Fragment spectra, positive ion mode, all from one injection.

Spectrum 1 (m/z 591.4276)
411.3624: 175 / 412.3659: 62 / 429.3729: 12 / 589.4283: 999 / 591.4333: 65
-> Ion formula probably C35H59O7+. Much of the strong signal is not assigned to this ion. Retention time: 7.0 min.

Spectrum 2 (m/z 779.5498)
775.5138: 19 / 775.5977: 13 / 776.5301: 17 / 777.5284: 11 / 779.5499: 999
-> Ion formula probably C39H80NaO13+. This ion alone may not settle the call. Retention time: 7.1 min.

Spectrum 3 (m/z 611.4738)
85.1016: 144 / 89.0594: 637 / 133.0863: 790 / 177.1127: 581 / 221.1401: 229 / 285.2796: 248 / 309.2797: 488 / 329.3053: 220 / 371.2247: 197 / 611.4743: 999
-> Tentatively CCCCCCCCCCCCCCOCCOCCOCCOCCOCCOCCOCCOCCOCCO or a related isomer (C32H66O10, [M+H]+). Class: Organooxygen compounds. Retention time: 7.1 min.
Assigned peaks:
  611.4743 precursor
  329.3053 C20H41O3+
  309.2797 C20H37O2+
  285.2796 C18H37O2+
  89.0594 C4H9O2+
  85.1016 C6H13+
Ranked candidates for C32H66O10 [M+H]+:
  CCCCCCCCCCCCCCOCCOCCOCCOCCOCCOCCOCCOCCOCCO (0.70)
  not listed (0.30)

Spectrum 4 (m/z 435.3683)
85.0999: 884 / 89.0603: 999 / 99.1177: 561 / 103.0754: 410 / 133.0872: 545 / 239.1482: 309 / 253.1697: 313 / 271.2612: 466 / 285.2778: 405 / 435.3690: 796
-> Ion C24H51O6+, likely [M+H]+ of C24H50O6; structure open. Retention time: 7.1 min.

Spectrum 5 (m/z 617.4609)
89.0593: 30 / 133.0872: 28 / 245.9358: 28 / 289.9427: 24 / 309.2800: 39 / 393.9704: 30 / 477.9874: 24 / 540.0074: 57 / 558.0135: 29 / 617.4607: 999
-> Small ions: 89.0593 C4H9O2+. Possible markers: 89.0593 (polyethylene glycol unit). Retention time: 7.1 min.

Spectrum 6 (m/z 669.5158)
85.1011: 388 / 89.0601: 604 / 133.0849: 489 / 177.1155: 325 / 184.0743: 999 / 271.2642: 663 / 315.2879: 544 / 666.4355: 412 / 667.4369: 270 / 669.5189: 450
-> Small ions: 89.0601 C4H9O2+, 85.1011 C6H13+. Possible markers: 89.0601 (polyethylene glycol unit). Retention time: 7.1 min.

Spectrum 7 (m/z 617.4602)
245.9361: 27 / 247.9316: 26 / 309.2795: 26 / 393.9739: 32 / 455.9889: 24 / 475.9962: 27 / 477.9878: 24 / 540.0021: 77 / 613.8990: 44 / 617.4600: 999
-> Unknown. Retention time: 7.1 min.

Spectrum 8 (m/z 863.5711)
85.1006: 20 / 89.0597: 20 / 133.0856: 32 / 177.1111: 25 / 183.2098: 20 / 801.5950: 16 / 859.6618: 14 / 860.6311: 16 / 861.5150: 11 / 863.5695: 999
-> Small ions: 89.0597 C4H9O2+, 85.1006 C6H13+. Possible markers: 89.0597 (polyethylene glycol unit). Retention time: 7.1 min.

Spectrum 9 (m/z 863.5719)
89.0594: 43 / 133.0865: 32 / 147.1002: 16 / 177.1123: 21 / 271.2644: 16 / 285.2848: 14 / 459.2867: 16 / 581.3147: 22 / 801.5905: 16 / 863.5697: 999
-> Small ions: 89.0594 C4H9O2+. Possible markers: 89.0594 (polyethylene glycol unit). Retention time: 7.2 min.

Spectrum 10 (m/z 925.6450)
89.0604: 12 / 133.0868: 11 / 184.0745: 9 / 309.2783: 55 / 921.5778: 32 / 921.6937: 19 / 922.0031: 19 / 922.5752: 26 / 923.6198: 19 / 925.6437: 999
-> Small ions: 89.0604 C4H9O2+. Possible markers: 89.0604 (polyethylene glycol unit). Retention time: 7.2 min.

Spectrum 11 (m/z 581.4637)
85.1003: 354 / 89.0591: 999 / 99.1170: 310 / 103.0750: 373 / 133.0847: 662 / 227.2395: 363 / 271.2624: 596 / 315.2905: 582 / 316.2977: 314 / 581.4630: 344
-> Ion formula probably C31H65O9+. A better scan would help confirm this. Retention time: 7.2 min.
Assigned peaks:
  581.4630 precursor
  315.2905 C19H39O3+
  271.2624 C17H35O2+
  103.0750 C5H11O2+
  99.1170 C7H15+
Ranked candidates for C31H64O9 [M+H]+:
  CCCCCCCCCCCCCCCOCCOCCOCCOCCOCCOCCOCCOCCO (0.10)
  CCCCCCCCCCCCOCC(C)OCC(C)OCC(C)OCCOCCOCCOCCOCCO (0.06)
  CCCCCCCCCCCCOCCOCCOCCOCCOCCOCCOCCOCCOC(C)C (0.03)
  CCCCCCCCCCCCCCOCC(C)OCCOCCOCCOCCOCCOCCOCCO (0.03)
  not listed (0.78)

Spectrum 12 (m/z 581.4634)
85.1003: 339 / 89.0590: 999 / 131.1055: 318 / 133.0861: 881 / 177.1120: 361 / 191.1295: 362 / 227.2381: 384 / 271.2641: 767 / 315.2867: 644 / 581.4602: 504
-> Tentatively CCCCCCCCCCCCOCC(C)OCC(C)OCC(C)OCCOCCOCCOCCOCCO or a related isomer (C31H64O9, [M+H]+). Retention time: 7.2 min.
Assigned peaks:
  581.4602 precursor
  271.2641 C17H35O2+
  227.2381 C15H31O+
  85.1003 C6H13+

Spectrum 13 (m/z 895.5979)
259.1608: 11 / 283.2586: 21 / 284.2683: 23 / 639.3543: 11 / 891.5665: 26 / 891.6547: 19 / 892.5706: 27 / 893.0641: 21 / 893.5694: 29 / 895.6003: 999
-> Ion formula probably C44H88NaO16+. This ion alone may not settle the call. Retention time: 7.2 min.

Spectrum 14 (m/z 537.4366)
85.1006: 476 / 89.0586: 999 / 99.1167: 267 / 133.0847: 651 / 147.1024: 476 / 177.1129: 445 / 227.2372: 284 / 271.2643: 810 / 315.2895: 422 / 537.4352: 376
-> Ion formula C29H61O8+; adduct and structure open. Class: Organooxygen compounds. Retention time: 7.2 min.
Assigned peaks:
  537.4352 precursor
  315.2895 C19H39O3+
  271.2643 C17H35O2+
  227.2372 C15H31O+
  147.1024 C7H15O3+
  99.1167 C7H15+
  85.1006 C6H13+

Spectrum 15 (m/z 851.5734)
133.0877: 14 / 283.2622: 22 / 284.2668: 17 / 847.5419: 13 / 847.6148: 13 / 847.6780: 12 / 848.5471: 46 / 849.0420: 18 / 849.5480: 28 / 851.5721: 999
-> Ion formula probably C42H84NaO15+. This ion alone may not settle the call. Retention time: 7.2 min.

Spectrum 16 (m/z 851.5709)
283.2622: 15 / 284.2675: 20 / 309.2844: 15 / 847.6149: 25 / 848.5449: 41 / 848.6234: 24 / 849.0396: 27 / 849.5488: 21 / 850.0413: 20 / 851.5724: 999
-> Ion formula probably C42H84NaO15+. This ion alone may not settle the call. Retention time: 7.2 min.

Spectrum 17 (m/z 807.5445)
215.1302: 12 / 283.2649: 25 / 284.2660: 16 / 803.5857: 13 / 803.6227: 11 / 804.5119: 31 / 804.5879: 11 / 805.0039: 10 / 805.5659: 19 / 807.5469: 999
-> Ion formula probably C40H80NaO14+. This ion alone may not settle the call. Retention time: 7.3 min.

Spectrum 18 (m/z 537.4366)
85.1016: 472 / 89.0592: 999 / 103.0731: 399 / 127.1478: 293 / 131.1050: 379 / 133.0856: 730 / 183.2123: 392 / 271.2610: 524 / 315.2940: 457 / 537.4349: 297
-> Ion formula C29H61O8+; adduct and structure open. A better scan would help confirm this. Retention time: 7.3 min.

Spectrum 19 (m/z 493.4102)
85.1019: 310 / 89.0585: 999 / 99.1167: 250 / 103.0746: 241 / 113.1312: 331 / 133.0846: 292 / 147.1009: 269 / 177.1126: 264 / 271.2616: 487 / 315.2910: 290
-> Ion C27H57O7+, likely [M+H]+ of C27H56O7; structure open. Retention time: 7.3 min.

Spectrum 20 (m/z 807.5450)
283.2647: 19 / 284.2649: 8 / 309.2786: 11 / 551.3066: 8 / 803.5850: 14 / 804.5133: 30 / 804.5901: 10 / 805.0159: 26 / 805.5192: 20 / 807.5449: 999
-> Ion formula probably C40H80NaO14+. This ion alone may not settle the call. Retention time: 7.3 min.

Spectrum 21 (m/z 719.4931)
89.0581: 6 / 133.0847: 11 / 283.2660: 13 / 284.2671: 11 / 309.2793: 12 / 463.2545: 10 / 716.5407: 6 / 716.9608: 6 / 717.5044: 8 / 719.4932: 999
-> Ion formula probably C36H72NaO12+. A better scan would help confirm this. Retention time: 7.3 min.

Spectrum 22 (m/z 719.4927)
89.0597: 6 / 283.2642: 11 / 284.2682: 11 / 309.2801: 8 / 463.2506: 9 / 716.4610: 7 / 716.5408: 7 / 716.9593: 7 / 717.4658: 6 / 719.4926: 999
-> Ion formula probably C36H72NaO12+. Retention time: 7.3 min.
Assigned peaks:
  719.4926 precursor
  463.2506 C20H40NaO10+
  309.2801 C20H37O2+
  283.2642 C18H35O2+
  89.0597 C4H9O2+

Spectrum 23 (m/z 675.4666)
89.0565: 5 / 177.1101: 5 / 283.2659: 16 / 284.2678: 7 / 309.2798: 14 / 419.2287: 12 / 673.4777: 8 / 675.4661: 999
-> Ion formula probably C34H68NaO11+. A better scan would help confirm this. Retention time: 7.3 min.

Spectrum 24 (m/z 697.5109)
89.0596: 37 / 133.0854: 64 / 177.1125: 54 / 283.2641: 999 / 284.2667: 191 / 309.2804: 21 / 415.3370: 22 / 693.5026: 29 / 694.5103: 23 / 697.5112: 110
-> Tentatively CCCCCCCCCCCCCCCC(=O)OCCOCCOCCOCCOCCOCCOCCOCCOCCOCCO or a related isomer (C36H72O12, [M+H]+). Retention time: 7.3 min.
Assigned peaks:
  697.5112 precursor
  283.2641 C18H35O2+
Ranked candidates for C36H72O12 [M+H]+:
  CCCCCCCCCCCCCCCC(=O)OCCOCCOCCOCCOCCOCCOCCOCCOCCOCCO (0.63)
  not listed (0.37)

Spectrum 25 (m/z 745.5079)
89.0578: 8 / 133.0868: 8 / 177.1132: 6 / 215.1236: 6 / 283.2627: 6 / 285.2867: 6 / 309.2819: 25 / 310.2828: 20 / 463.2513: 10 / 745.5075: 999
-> Ion formula probably C38H74NaO12+. A better scan would help confirm this. Retention time: 7.4 min.

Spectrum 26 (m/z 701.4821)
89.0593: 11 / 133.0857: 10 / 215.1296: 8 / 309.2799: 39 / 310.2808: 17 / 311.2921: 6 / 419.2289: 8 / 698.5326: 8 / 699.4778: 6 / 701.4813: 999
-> Tentatively CCCCCCCCC=CCCCCCCCC(=O)OCCOCCOCCOCCOCCOCCOCCOCCOCCO or a related isomer (C36H70O11, [M+Na]+). Retention time: 7.4 min.
Assigned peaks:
  419.2289 C20H35O9+
  309.2799 C20H37O2+
  89.0593 C4H9O2+
Ranked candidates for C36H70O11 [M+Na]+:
  CCCCCCCCC=CCCCCCCCC(=O)OCCOCCOCCOCCOCCOCCOCCOCCOCCO (0.54)
  not listed (0.46)

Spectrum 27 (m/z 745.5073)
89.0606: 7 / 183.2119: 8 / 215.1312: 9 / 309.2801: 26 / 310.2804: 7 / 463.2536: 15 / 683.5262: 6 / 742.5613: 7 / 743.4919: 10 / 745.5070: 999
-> Ion formula probably C38H74NaO12+. Retention time: 7.4 min.
Assigned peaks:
  745.5070 precursor
  309.2801 C20H37O2+
  183.2119 C13H27+
  89.0606 C4H9O2+
Ranked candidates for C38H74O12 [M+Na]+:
  CCCCCCCCC=CCCCCCCCC(=O)OCCOCCOCCOCCOCCOCCOCCOCCOCCOCCO (in silico) (0.22)
  not listed (0.78)

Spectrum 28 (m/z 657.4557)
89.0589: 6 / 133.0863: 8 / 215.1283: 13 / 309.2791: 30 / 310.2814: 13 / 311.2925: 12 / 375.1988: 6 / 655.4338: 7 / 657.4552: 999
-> Tentatively CCCCCCCCC=CCCCCCCCC(=O)OCCOCCOCCOCCOCCOCCOCCOCCO or a related isomer (C34H66O10, [M+Na]+). Retention time: 7.5 min.
Assigned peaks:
  657.4552 precursor
  375.1988 C16H32NaO8+
  309.2791 C20H37O2+
  215.1283 C11H19O4+
Ranked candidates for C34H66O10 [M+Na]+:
  CCCCCCCCC=CCCCCCCCC(=O)OCCOCCOCCOCCOCCOCCOCCOCCO (0.70)
  not listed (0.30)

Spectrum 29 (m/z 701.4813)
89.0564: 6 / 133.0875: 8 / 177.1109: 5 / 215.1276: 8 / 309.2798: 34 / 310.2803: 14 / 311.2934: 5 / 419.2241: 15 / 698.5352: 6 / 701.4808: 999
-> Tentatively CCCCCCCCC=CCCCCCCCC(=O)OCCOCCOCCOCCOCCOCCOCCOCCOCCO or a related isomer (C36H70O11, [M+Na]+). Retention time: 7.5 min.
Assigned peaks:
  701.4808 precursor
  419.2241 C18H36NaO9+
  309.2798 C20H37O2+
  215.1276 C11H19O4+
Ranked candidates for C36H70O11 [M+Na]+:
  CCCCCCCCC=CCCCCCCCC(=O)OCCOCCOCCOCCOCCOCCOCCOCCOCCO (0.54)
  not listed (0.46)

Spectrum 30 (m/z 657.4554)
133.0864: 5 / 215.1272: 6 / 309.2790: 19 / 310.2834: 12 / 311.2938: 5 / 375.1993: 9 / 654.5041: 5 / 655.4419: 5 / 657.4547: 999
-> Tentatively CCCCCCCCC=CCCCCCCCC(=O)OCCOCCOCCOCCOCCOCCOCCOCCO or a related isomer (C34H66O10, [M+Na]+). Retention time: 7.5 min.
Assigned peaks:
  657.4547 precursor
  375.1993 C16H32NaO8+
  311.2938 C20H39O2+
  309.2790 C20H37O2+
  215.1272 C11H19O4+
Ranked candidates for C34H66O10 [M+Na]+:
  CCCCCCCCC=CCCCCCCCC(=O)OCCOCCOCCOCCOCCOCCOCCOCCO (0.69)
  not listed (0.31)

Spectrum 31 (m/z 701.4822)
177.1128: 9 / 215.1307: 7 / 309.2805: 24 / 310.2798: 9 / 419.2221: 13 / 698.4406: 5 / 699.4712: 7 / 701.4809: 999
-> Tentatively CCCCCCCCC=CCCCCCCCC(=O)OCCOCCOCCOCCOCCOCCOCCOCCOCCO or a related isomer (C36H70O11, [M+Na]+). Retention time: 7.5 min.

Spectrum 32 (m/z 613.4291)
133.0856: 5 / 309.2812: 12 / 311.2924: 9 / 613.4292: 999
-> Ion formula C32H62NaO9+; adduct and structure open. A better scan would help confirm this. Retention time: 7.5 min.

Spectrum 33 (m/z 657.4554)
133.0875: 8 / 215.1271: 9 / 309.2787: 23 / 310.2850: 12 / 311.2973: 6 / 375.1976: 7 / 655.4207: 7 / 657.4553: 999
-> Ion formula probably C34H66NaO10+. A better scan would help confirm this. Retention time: 7.5 min.

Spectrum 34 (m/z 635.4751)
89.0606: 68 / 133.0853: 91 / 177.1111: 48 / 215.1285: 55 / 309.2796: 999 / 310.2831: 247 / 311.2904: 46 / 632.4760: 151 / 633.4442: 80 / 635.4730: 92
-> Tentatively CCCCCCCCC=CCCCCCCCC(=O)OCCOCCOCCOCCOCCOCCOCCOCCO or a related isomer (C34H66O10, [M+H]+). Retention time: 7.5 min.
Assigned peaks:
  635.4730 precursor
  309.2796 C20H37O2+
  215.1285 C11H19O4+
Ranked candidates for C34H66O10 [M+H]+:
  CCCCCCCCC=CCCCCCCCC(=O)OCCOCCOCCOCCOCCOCCOCCOCCO (0.54)
  not listed (0.46)
